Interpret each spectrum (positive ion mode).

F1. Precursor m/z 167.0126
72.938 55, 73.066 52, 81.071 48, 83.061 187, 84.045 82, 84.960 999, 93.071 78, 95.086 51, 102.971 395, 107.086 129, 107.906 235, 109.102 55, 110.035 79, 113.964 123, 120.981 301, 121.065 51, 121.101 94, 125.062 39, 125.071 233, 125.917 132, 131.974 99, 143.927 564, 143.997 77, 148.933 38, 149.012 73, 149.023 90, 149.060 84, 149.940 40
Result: No annotation. It comes off at 1.9 min.

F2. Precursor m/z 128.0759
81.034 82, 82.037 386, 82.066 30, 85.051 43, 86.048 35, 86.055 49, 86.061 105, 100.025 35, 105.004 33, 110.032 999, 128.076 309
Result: Unknown. It comes off at 2.3 min.

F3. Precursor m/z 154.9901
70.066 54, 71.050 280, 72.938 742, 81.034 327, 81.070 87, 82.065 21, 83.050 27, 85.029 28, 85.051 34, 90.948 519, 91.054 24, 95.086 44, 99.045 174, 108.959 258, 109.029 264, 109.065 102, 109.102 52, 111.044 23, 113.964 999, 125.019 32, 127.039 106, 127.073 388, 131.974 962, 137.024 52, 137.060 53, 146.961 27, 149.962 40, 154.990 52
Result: Likely inorganic or metal-containing ion. It comes off at 2.3 min.

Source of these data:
Acquired on: Q Exactive
Run type: blank
Study: Comparative genomics metabolomics analysis of Streptomyces species
